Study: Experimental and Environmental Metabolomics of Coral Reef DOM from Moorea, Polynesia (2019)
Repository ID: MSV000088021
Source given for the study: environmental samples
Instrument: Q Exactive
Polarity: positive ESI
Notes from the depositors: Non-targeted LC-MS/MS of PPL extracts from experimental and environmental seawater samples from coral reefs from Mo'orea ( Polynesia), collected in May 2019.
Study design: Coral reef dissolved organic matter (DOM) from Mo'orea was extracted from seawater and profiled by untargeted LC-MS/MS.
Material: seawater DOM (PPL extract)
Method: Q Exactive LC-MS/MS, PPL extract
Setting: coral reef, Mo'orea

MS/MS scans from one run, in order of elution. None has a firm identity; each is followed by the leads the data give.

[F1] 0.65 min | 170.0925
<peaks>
82.065 <20%> C5H8N+ (loss of C2H4N2O2),
83.049 <35%> C5H7O+ (loss of C2H5N3O),
84.045 <22%> C4H6NO+ (loss of C3H6N2O),
110.060 <39%> C6H8NO+ (loss of CH4N2O),
110.071 <80%> C5H8N3+ (loss of C2H4O2),
110.097 <18%>,
111.044 <61%> C6H7O2+ (loss of CH5N3),
124.076 <13%>,
128.071 <100%> C6H10NO2+ (loss of CH2N2),
138.055 <12%>,
138.091 <99%>,
152.071 <53%>,
152.107 <34%>,
170.094 <18%> C7H12N3O2+ (precursor)
</peaks>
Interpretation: Ion C7H12N3O2+, likely [M+H]+ of C7H11N3O2; structure open.

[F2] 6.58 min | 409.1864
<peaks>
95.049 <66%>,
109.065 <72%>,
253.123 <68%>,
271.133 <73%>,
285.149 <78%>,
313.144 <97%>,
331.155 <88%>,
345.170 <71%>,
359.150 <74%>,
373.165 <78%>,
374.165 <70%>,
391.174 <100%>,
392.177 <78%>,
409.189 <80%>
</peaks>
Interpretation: Probably not a sample metabolite as such: calcium adduct ion, CaC17H36NO5Cl+.

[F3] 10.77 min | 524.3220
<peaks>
83.086 <9%> C6H11+,
95.086 <4%> C7H11+,
97.101 <28%> C7H13+,
107.086 <7%> C8H11+,
125.096 <51%> C8H13O+,
143.107 <4%> C8H15O2+,
157.123 <100%> C9H17O2+
</peaks>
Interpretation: Best ion formula, uncertain: C28H46NO8+.

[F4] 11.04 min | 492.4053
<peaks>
81.070 <28%> C6H9+,
95.049 <27%> C6H7O+,
95.086 <30%> C7H11+,
107.086 <33%> C8H11+,
109.101 <31%> C8H13+,
119.086 <26%> C9H11+,
121.101 <26%> C9H13+,
163.148 <25%> C12H19+,
175.148 <24%> C13H19+,
209.153 <27%> C13H21O2+,
399.326 <48%> C27H43O2+ (loss of C3H11NO2),
411.327 <46%> C28H43O2+ (loss of C2H11NO2),
429.338 <100%> C28H45O3+ (loss of C2H9NO),
492.400 <45%> C30H54NO4+ (precursor)
</peaks>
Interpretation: Best ion formula, uncertain: C30H54NO4+.

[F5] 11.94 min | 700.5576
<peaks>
83.086 <6%> C6H11+,
85.101 <17%> C6H13+,
87.044 <7%> C4H7O2+,
89.060 <100%> C4H9O2+,
97.101 <6%> C7H13+,
117.091 <8%> C6H13O2+,
133.086 <64%> C6H13O3+,
177.112 <22%> C8H17O4+,
221.138 <5%> C10H21O5+,
313.311 <8%> C20H41O2+,
683.530 <6%> C36H75O11+ (loss of NH3),
700.555 <6%> C36H78NO11+ (precursor)
</peaks>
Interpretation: Tentatively CCCCCCCCCCCCCCCCOCCOCCOCCOCCOCCOCCOCCOCCOCCOCCO or a related isomer (C36H74O11, [M+NH4]+). Likely class: Organooxygen compounds.
Structure candidates for C36H74O11 [M+NH4]+, most likely first: CCCCCCCCCCCCCCCCOCCOCCOCCOCCOCCOCCOCCOCCOCCOCCO 0.50; other 0.50

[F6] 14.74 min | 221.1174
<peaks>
90.977 <56%>,
105.070 <40%> C8H9+ (loss of C5H8O3),
119.086 <63%> C9H11+ (loss of C4H6O3),
133.101 <64%> C10H13+ (loss of C3H4O3),
147.081 <33%> C10H11O+ (loss of C3H6O2),
147.117 <48%> C11H15+ (loss of C2H2O3),
161.060 <35%> C10H9O2+ (loss of C3H8O),
161.096 <82%> C11H13O+ (loss of C2H4O2),
161.133 <33%>,
175.076 <36%> C11H11O2+ (loss of C2H6O),
175.112 <91%> C12H15O+ (loss of CH2O2),
203.070 <58%>,
203.106 <77%>,
221.118 <100%> C13H17O3+ (precursor)
</peaks>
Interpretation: Ion C13H17O3+, likely [M+H]+ of C13H16O3; structure open.
